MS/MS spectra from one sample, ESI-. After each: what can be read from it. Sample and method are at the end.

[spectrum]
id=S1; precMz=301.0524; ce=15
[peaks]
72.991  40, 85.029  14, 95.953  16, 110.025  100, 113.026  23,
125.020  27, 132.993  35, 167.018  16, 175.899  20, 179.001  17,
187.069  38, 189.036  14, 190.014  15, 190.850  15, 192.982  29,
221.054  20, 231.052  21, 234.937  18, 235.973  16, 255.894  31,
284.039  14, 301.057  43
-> Precursor loses C6H8O6 to 125.020. No confident formula. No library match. RT 1.4 min.

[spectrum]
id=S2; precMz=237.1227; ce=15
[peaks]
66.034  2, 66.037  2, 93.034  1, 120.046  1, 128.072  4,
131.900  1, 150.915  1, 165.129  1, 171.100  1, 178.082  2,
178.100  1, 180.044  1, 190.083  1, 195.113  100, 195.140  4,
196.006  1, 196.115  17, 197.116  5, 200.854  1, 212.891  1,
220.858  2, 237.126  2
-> Precursor loses C2H2O to 195.113. Ion C12H17N2O3-, likely [M-H]- of C12H18N2O3; structure open. This scan alone may not settle the call. RT 4.5 min.

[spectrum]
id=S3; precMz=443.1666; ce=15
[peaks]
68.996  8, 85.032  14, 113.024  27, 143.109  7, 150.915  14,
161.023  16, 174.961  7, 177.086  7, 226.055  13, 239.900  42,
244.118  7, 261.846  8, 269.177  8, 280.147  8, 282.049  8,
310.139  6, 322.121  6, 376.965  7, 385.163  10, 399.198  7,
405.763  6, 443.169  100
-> No confident formula. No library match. RT 5.1 min.

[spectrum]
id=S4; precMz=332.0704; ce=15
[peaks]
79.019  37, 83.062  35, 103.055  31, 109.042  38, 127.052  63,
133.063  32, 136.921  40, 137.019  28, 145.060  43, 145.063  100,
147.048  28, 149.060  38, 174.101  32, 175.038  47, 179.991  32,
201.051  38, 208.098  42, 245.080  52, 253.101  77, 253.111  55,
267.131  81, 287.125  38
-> No confident formula. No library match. RT 3.5 min.

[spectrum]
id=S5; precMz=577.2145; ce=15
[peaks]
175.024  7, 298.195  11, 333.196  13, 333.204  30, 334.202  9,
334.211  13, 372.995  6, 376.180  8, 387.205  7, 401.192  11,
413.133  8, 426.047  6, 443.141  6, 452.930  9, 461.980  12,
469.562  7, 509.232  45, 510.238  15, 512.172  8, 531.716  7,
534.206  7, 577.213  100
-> Precursor loses HNCO to 534.206. No confident formula. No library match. RT 5.1 min.

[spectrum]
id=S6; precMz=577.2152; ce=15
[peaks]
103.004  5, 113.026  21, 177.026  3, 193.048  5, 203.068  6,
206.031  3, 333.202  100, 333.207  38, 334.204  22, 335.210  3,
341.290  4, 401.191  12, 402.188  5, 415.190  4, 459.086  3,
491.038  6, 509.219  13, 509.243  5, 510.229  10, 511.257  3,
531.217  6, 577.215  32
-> No confident formula. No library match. RT 5.7 min.

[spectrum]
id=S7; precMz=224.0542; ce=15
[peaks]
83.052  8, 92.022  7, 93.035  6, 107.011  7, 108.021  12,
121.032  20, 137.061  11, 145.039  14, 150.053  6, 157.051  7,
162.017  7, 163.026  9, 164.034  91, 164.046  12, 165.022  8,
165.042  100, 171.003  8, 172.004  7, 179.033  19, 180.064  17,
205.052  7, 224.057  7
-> Precursor loses CO2 to 180.064, CH3NO to 179.033, C2H4O2 to 164.034. Ion formula probably C8H11NNaO5-. Another ion of the same compound would help confirm this. RT 2.2 min.

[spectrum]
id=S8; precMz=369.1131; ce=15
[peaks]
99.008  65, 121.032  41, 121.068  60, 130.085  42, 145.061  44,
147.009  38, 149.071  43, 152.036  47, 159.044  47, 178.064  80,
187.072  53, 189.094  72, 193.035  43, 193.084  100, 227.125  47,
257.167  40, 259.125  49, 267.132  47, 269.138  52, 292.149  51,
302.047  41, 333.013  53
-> No confident formula. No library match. RT 3.6 min.

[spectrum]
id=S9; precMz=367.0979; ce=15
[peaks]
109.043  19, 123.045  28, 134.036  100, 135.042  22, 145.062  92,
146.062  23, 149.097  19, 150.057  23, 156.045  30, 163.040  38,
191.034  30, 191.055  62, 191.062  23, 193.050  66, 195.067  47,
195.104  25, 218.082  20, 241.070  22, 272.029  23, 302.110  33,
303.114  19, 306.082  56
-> Formula candidates: C16H19N2O6S-, score 0.13. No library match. RT 2.6 min.

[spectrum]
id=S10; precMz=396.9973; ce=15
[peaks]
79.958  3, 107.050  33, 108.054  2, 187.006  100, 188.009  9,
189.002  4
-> Formula candidates: C14H9N2O10S-, score 0.26. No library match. RT 3.1 min.

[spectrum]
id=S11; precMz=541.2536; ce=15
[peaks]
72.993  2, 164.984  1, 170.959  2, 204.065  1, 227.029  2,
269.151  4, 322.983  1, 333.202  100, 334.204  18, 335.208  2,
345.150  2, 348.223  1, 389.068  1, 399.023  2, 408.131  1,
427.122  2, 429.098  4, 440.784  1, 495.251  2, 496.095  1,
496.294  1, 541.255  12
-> Formula candidates: C29H37N2O8-, score 0.35. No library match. RT 4.8 min.

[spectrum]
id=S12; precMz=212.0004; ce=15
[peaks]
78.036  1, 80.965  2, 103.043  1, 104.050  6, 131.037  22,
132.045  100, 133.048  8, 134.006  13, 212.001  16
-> Precursor loses SO3 to 132.045. Peaks explained: 134.006 C7H4NS-, 132.045 C8H6NO-, 104.050 C7H6N-. [M-H]- of C8H7NO4S; best candidate, uncertain: Indoxyl sulfate, O=S(=O)(O)Oc1c[nH]c2ccccc12. RT 2.7 min.
Candidates for C8H7NO4S [M-H]-, with the chance of each: Indoxyl sulfate, O=S(=O)(O)Oc1c[nH]c2ccccc12 0.56; other 0.44

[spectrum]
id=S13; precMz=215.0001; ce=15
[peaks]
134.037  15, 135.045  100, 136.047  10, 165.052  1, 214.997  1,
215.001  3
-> Precursor loses SO3 to 135.045. Ion C8H7O5S-, likely [M-H]- of C8H8O5S; structure open. This scan alone may not settle the call. RT 3.8 min.
Candidates for C8H8O5S [M-H]-, with the chance of each: (5-ethenyl-2-hydroxyphenyl)oxidanesulfonic acid, C=Cc1ccc(O)c(OS(=O)(=O)O)c1 0.19; (4-ethenyl-2-hydroxyphenyl) hydrogen sulfate, C=Cc1ccc(OS(=O)(=O)O)c(O)c1 (in silico) 0.04; other 0.77

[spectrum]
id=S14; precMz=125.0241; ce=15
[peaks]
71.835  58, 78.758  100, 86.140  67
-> Ion formula probably C6H5O3-. May be an in-source fragment. RT 2.3 min.

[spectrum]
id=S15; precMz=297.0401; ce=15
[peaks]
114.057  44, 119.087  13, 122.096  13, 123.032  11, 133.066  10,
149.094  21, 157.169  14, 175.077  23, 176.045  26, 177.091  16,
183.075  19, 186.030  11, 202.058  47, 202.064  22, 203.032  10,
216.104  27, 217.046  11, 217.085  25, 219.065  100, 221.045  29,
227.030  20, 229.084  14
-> Precursor loses SO3 to 217.085. No confident formula. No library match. RT 3.6 min.

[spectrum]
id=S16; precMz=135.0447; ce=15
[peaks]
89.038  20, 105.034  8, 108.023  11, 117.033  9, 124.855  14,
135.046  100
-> Precursor loses CH2O to 105.034. Composition C8H7O2-; not identified further. RT 3.8 min.

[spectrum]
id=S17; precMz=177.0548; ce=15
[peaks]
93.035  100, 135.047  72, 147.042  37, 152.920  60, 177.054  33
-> Composition C10H9O3-; not identified further. This scan alone may not settle the call. RT 3.0 min.

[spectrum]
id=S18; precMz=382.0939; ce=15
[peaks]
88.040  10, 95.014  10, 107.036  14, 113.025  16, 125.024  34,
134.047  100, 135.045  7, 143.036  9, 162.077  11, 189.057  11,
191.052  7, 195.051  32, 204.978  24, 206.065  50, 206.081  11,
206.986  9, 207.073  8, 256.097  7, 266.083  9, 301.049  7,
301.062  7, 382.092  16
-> No confident formula. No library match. RT 2.0 min.

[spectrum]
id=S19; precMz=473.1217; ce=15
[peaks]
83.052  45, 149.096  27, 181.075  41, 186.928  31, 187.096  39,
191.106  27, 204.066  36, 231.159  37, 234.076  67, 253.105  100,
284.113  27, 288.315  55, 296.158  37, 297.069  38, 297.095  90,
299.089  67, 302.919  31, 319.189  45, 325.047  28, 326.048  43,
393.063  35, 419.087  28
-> Formula candidates: C14H27N4O10P2-, score 0.18. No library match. RT 4.1 min.

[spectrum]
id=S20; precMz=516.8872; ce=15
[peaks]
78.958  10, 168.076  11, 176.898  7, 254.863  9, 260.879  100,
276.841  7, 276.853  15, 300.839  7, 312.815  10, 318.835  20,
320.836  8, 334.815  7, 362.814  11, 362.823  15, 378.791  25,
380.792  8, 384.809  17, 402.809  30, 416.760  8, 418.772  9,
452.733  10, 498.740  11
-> No confident formula. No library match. RT 0.7 min.

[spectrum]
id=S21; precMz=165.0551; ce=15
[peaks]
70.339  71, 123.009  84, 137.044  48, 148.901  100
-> Precursor loses C3H6 to 123.009. Ion formula probably C9H9O3-. May be an in-source fragment. Much of the strong signal is not assigned to this ion. RT 4.6 min.

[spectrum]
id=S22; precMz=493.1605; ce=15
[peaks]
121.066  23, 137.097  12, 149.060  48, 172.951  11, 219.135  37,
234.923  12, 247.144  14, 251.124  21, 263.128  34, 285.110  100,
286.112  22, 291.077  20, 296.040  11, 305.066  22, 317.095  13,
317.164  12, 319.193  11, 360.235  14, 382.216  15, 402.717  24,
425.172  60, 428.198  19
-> Formula candidates: C26H25N2O8-, score 0.33. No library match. RT 5.4 min.

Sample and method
Instrument: Waters SYNAPT G2-S
